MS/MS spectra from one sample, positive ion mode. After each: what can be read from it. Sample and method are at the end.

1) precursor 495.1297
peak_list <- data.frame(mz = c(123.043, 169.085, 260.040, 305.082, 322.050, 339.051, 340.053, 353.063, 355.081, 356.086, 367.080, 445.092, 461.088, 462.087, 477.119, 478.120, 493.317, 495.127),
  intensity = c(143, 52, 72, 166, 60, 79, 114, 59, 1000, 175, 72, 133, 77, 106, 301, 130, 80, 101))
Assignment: Likely formula C26H22O10 ([M+H]+, ion C26H23O10+). RT = 4.1 min.
Peaks: 169.085 C9H13O3+ | 305.082 C19H13O4+ loss of C7H10O6 | 339.051 C18H11O7+ loss of C8H12O3 | 355.081 C19H15O7+ loss of C7H8O3 | 367.080 C20H15O7+ loss of C6H8O3 | 445.092 C25H17O8+ loss of CH6O2 | 461.088 C25H17O9+ loss of CH6O | 477.119 C26H21O9+ loss of H2O | 495.127 precursor

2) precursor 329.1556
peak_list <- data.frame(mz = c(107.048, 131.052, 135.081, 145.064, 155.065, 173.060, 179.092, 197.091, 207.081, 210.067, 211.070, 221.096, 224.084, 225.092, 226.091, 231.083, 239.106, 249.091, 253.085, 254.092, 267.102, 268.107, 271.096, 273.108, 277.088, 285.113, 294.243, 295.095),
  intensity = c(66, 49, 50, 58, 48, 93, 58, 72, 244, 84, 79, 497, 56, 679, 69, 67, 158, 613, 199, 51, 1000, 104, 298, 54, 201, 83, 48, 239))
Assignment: Likely metal adduct ion. RT = 3.8 min

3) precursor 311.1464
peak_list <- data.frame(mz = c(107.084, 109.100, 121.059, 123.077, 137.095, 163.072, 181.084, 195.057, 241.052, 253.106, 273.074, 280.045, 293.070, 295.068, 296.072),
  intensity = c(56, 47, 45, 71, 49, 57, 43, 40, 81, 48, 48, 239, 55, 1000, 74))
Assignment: Ion formula probably C14H24NaO6+. The call may need more than this one scan. Some main peaks are unassigned, so the spectrum may be mixed. RT = 4.7 min

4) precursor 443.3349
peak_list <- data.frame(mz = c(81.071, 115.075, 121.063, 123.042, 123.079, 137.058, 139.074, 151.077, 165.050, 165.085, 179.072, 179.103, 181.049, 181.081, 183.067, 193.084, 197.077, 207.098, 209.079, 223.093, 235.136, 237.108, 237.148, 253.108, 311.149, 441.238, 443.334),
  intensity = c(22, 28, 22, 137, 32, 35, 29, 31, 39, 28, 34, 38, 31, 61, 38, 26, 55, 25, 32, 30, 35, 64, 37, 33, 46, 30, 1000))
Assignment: Small ions: 151.077 C9H11O2+, 81.071 C6H9+. RT = 7.6 min

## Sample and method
Sample origin: Ceratotherium simum simum
Acquired on: maXis
Preparation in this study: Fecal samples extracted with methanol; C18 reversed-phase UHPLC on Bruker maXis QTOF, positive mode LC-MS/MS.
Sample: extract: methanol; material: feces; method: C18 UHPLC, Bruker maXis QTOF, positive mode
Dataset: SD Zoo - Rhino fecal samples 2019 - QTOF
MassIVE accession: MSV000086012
